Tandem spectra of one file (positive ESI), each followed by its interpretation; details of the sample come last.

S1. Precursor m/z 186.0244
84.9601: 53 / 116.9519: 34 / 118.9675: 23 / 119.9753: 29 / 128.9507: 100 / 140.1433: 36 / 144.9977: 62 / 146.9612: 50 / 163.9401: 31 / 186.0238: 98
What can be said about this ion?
Reads as inorganic or metal-containing ion. (p = 0.80). tR 26 s.

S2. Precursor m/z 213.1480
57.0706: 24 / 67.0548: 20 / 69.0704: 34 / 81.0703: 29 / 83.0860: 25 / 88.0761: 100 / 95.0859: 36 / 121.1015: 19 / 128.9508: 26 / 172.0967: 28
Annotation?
Small ions: 121.1015 C9H13+, 95.0859 C7H11+, 83.0860 C6H11+, 81.0703 C6H9+, 69.0704 C5H9+, 67.0548 C5H7+, 57.0706 C4H9+. tR 40 s.

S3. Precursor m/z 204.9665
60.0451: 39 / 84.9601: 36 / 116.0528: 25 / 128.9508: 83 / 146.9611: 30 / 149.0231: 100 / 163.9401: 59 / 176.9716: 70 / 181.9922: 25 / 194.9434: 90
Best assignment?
Reads as inorganic or metal-containing ion. (p = 0.80). tR 49 s.

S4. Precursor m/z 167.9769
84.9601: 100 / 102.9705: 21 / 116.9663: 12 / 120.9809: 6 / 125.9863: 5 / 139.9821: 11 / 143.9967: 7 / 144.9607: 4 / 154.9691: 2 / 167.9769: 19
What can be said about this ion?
Reads as inorganic or metal-containing ion. (p = 0.80). tR 76 s.

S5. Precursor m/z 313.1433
57.0706: 6 (C4H9+) / 81.0704: 5 (C6H9+) / 84.9603: 6 / 91.0546: 100 (C7H7+) / 149.0233: 44 (C8H5O3+) / 192.9107: 5 / 220.9053: 3 / 248.9004: 13 / 266.9117: 6 / 289.9286: 5
What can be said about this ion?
[M+H]+ of C19H20O4; a weak lead is Benzyl butyl phthalate, CCCCOC(=O)c1ccccc1C(=O)OCc1ccccc1 or something close to it. Likely class: Benzene and substituted derivatives. (p = 0.51). tR 131 s.
Chance of each structure for C19H20O4 [M+H]+: Benzyl butyl phthalate, CCCCOC(=O)c1ccccc1C(=O)OCc1ccccc1, p=51% | something else, p=49%

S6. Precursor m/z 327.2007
87.0445: 4 / 89.0601: 100 (C4H9O2+ (*CCOCCO)) / 98.9846: 4 / 133.0859: 49 (C6H13O3+ (*CCOCCOCCO)) / 177.1123: 12 (C8H17O4+ (*CCOCCOCCOCCO)) / 286.8906: 9 / 303.8941: 10 / 304.9007: 17 / 304.9382: 4 / 327.2001: 4 (C14H31O8+ (precursor))
Annotation?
[M+H]+ of C14H30O8, probably heptaethylene glycol, OCCOCCOCCOCCOCCOCCOCCO. (p = 0.78). tR 143 s.
Chance of each structure for C14H30O8 [M+H]+: heptaethylene glycol, OCCOCCOCCOCCOCCOCCOCCO, p=78% | something else, p=22%

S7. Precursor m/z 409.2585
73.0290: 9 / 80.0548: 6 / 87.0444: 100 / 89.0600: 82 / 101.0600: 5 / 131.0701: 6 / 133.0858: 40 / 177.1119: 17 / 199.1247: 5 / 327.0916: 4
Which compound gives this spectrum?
Ranked ion formulas (unconfirmed): C23H37O6+ (78% of fragment height). Under C23H37O6+: fragment formulas: 131.0701 C6H11O3+, 101.0600 C5H9O2+, 87.0444 C4H7O2+, 73.0290 C3H5O2+. tR 210 s.

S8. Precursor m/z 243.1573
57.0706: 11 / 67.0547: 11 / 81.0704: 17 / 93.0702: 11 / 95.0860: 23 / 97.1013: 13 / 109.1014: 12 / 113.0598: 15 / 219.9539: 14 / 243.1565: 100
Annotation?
Small ions: 113.0598 C6H9O2+, 97.1013 C7H13+, 57.0706 C4H9+. tR 220 s.

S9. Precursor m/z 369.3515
81.0703: 36 (C6H9+) / 95.0860: 32 (C7H11+) / 109.1015: 31 (C8H13+) / 123.1165: 10 (C9H15+) / 124.0869: 24 / 135.1166: 12 (C10H15+) / 147.1164: 51 (C11H15+) / 161.1323: 41 (C12H17+) / 175.1480: 24 (C13H19+) / 369.3509: 100 (C27H45+ (precursor))
Annotation?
[M+H-2H2O]+ of C27H48O2; a weak lead is 5-beta-cholestan-3-beta,6-beta-diol, CC(C)CCCC(C)C1CCC2C3CC(O)C4CC(O)CCC4(C)C3CCC12C or something close to it. Likely class: Steroids and steroid derivatives. (p = 0.66). tR 256 s.

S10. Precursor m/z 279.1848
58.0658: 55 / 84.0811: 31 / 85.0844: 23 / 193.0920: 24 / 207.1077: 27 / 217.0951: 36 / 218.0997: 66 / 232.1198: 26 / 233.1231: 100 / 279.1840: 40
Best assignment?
Small ions: 84.0811 C5H10N+, 58.0658 C3H8N+. Possible markers: 84.0811 (lysine or pipecolate immonium). tR 269 s.

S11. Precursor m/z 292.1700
58.0658: 20 (C3H8N+) / 91.0542: 5 (C7H7+) / 178.0774: 9 / 216.0929: 40 (C17H12+•) / 219.1167: 15 (C17H15+) / 229.1006: 10 (C18H13+) / 231.1165: 100 (C18H15+) / 232.1206: 14 / 264.1744: 12 (C19H22N+) / 292.1657: 26
Which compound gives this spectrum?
Likely formula C20H21NO ([M+H]+, ion C20H22NO+). Likely class: Dibenzocycloheptenes. (p = 0.84). tR 277 s.
Chance of each structure for C20H21NO [M+H]+: Cyclobenzaprine N-Oxide, C[N+](C)([O-])CCC=C1c2ccccc2C=Cc2ccccc21, p=44% | CN(CO)CCC=C1c2ccccc2C=Cc2ccccc21, p=6% | something else, p=50%

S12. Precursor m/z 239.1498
81.0703: 30 (C6H9+) / 89.0601: 100 (C4H9O2+) / 95.0858: 29 (C7H11+) / 105.0336: 22 (C7H5O+) / 109.1013: 27 (C8H13+) / 133.0860: 40 (C6H13O3+) / 163.0748: 28 / 198.0005: 30 / 216.0110: 32 / 216.0539: 28
What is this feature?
[M+H]+ of C10H22O6; best candidate, uncertain: pentaethylene glycol, OCCOCCOCCOCCOCCO. (p = 0.64). tR 283 s.
Chance of each structure for C10H22O6 [M+H]+: pentaethylene glycol, OCCOCCOCCOCCOCCO, p=64% | something else, p=36%

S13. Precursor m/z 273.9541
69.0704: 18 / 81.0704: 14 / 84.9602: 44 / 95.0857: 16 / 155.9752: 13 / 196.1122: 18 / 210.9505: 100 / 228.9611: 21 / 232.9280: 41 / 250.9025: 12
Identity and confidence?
Reads as inorganic or metal-containing ion. (p = 0.65). tR 290 s.

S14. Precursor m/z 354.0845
58.0657: 16 (C3H8N+) / 84.0812: 16 (C5H10N+) / 215.0853: 9 / 229.1007: 14 / 230.1087: 37 (C18H14+•) / 268.9951: 10 / 284.1532: 6 / 308.8998: 21 / 312.1476: 6 / 354.0848: 100 (C20H21BrN+ (precursor))
Which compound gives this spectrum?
Ion formula probably C20H21BrN+. (p = 0.61). tR 298 s.
Chance of each structure for C20H20BrN [M+H]+: CN(C)CCC=C1c2ccccc2C=C(Br)c2ccccc21, p=17% | CN(CBr)CCC=C1c2ccccc2C=Cc2ccccc21, p=6% | 6-bromo-N,N-dimethyl-1,2,3,4-tetrahydrochrysen-3-amine, CN(C)C1CCc2ccc3c(cc(Br)c4ccccc43)c2C1, p=4% | something else, p=73%

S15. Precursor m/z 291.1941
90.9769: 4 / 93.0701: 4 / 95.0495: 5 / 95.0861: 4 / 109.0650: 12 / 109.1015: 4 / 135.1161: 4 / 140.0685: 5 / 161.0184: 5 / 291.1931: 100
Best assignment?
Small ions: 109.1015 C8H13+, 109.0650 C7H9O+, 95.0861 C7H11+, 95.0495 C6H7O+, 93.0701 C7H9+. tR 302 s.

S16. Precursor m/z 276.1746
58.0659: 21 (C3H8N+ dimethyliminium) / 84.0812: 15 (C5H10N+) / 191.0853: 11 (C15H11+) / 205.1010: 11 (C16H13+ (*C=C1c2ccccc2C=Cc2ccccc21)) / 215.0850: 3 / 216.0932: 23 (C17H12+•) / 229.1012: 3 / 231.1167: 33 (C18H15+) / 232.1199: 3 / 276.1744: 100 (C20H22N+ (precursor))
Annotation?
[M+H]+ of C20H21N, probably cyclobenzaprine, CN(C)CCC=C1c2ccccc2C=Cc2ccccc21. (p = 0.75). tR 308 s.
Chance of each structure for C20H21N [M+H]+: cyclobenzaprine, CN(C)CCC=C1c2ccccc2C=Cc2ccccc21, p=75% | something else, p=25%

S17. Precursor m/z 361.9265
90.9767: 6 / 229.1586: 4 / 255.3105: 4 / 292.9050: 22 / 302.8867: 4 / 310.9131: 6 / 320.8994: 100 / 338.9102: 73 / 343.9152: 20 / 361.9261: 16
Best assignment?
Reads as inorganic or metal-containing ion. (p = 0.80). tR 334 s.

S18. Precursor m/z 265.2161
81.0704: 34 (C6H9+) / 83.0859: 32 (C6H11+) / 95.0860: 54 (C7H11+) / 121.1010: 32 (C9H13+) / 135.0029: 100 / 159.1171: 55 / 173.1324: 32 / 189.1637: 46 (C14H21+) / 229.1950: 61 (C17H25+) / 265.2158: 49 (C17H29O2+ (precursor))
Identity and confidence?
Composition C17H29O2+; not identified further. (p = 0.99). tR 378 s.

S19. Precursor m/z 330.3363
71.0860: 1 (C5H11+) / 80.9482: 2 / 88.0762: 4 (C4H10NO+) / 106.0864: 5 (C4H12NO2+) / 124.0869: 1 / 132.9873: 2 / 165.1134: 1 / 207.1237: 1 / 312.3255: 4 (C20H42NO+) / 330.3363: 100 (C20H44NO2+ (precursor))
What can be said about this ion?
Likely formula C20H43NO2 ([M+H]+, ion C20H44NO2+). (p = 0.88). tR 393 s.
Chance of each structure: 2-[hexadecyl(2-hydroxyethyl)amino]ethanol, CCCCCCCCCCCCCCCCN(CCO)CCO as [M+H]+, p=44% | eicosanoate, CCCCCCCCCCCCCCCCCCCC(=O)O as [M+NH4]+, p=8% | something else, p=48%

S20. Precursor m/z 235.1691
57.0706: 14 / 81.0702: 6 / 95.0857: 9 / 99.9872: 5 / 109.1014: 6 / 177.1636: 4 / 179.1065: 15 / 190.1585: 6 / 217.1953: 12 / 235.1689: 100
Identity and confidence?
Mass differences fit C4H8 to 179.1065. Small ions: 109.1014 C8H13+, 95.0857 C7H11+, 81.0702 C6H9+, 57.0706 C4H9+. tR 459 s.

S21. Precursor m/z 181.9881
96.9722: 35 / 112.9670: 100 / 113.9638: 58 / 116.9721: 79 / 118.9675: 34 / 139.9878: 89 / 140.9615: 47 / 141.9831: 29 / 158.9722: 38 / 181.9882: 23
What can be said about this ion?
Reads as inorganic or metal-containing ion. (p = 0.80). tR 466 s.

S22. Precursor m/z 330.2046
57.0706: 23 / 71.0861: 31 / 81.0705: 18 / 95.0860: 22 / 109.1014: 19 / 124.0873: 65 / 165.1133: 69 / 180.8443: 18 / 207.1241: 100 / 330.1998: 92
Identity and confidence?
Small ions: 124.0873 C6H10N3+, 109.1014 C8H13+, 95.0860 C7H11+, 81.0705 C6H9+, 71.0861 C5H11+, 57.0706 C4H9+. tR 483 s.

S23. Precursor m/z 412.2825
143.0854: 12 (C11H11+) / 170.1169: 20 / 182.1176: 80 (C10H16NO2+) / 196.0965: 12 (C10H14NO3+) / 213.1641: 17 (C16H21+) / 214.1072: 100 / 225.1638: 12 (C17H21+) / 384.2890: 15 (C25H38NO2+) / 394.2726: 28 / 412.2829: 81 (C26H38NO3+ (precursor))
Identity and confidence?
Composition C26H38NO3+; not identified further. Likely class: Prenol lipids. (p = 0.99). tR 490 s.

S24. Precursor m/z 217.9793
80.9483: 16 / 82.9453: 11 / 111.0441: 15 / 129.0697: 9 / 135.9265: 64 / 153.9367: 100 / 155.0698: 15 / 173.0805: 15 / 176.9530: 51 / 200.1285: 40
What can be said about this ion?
Unknown. tR 502 s.

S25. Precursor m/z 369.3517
60.0814: 36 / 81.0703: 42 (C6H9+) / 95.0859: 69 (C7H11+) / 109.1014: 45 (C8H13+) / 135.1167: 40 (C10H15+) / 147.1169: 64 (C11H15+) / 161.1324: 56 (C12H17+) / 184.8887: 35 / 284.8142: 36 / 369.3512: 100 (C27H45+ (precursor))
Best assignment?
[M+H-2H2O]+ of C27H48O2; a weak lead is 5-beta-cholestan-3-beta,6-beta-diol, CC(C)CCCC(C)C1CCC2C3CC(O)C4CC(O)CCC4(C)C3CCC12C or something close to it. Likely class: Steroids and steroid derivatives. (p = 0.66). tR 550 s.

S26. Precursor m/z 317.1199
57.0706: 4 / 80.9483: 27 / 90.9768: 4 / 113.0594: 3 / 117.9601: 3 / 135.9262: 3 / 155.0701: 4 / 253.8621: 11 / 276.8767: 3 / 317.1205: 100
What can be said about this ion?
Small ions: 57.0706 C4H9+. tR 551 s.

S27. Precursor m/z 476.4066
87.0444: 2 (C4H7O2+) / 89.0599: 12 / 90.9768: 3 / 133.0859: 4 / 184.8898: 2 / 233.9370: 2 / 327.3420: 2 / 405.0869: 2 / 455.9862: 2 / 476.4068: 100 (C28H55NNaO3+ (precursor))
Which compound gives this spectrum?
[M+Na]+ of C28H55NO3; a weak lead is 10-(octadecylamino)-10-oxodecanoic acid, CCCCCCCCCCCCCCCCCCNC(=O)CCCCCCCCC(=O)O or something close to it. Likely class: Fatty Acyls. This ion alone may not settle the call. (p = 0.60). tR 558 s.

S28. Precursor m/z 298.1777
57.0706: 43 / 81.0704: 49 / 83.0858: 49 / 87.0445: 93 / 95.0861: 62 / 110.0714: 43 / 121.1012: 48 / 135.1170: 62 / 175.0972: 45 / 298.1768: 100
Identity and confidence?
Small ions: 135.1170 C10H15+, 121.1012 C9H13+, 110.0714 C5H8N3+, 95.0861 C7H11+, 87.0445 C4H7O2+, 83.0858 C6H11+, 81.0704 C6H9+, 57.0706 C4H9+. Possible markers: 110.0714 (histidine immonium). tR 606 s.

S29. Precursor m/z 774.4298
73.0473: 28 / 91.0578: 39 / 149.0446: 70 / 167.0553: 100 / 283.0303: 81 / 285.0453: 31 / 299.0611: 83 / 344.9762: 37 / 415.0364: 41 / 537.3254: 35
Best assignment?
No confident match or formula. tR 718 s.

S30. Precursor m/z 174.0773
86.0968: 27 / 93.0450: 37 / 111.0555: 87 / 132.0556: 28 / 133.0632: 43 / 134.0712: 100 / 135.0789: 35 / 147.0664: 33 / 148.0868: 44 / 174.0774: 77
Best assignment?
Ion formula probably C8H8N5+. The call may need more than this one scan. tR 720 s.

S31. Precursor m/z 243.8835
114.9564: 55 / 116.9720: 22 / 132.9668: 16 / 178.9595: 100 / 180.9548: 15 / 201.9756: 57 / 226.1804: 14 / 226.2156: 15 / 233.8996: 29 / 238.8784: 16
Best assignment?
Reads as inorganic or metal-containing ion. (p = 0.80). tR 729 s.

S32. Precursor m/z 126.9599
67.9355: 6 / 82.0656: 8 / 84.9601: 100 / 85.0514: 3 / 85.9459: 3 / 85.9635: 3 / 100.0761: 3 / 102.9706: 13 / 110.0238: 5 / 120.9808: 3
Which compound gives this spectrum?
Unknown. tR 729 s.

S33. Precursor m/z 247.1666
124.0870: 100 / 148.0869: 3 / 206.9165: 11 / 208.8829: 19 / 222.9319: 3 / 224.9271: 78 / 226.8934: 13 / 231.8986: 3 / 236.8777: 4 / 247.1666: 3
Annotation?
Ion formula probably C12H19N6+. The call may need more than this one scan. Some main peaks are unassigned, so the spectrum may be mixed. tR 739 s.

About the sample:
Mass spectrometer: Q Exactive
This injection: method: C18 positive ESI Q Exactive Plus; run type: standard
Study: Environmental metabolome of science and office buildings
Keywords: built environment
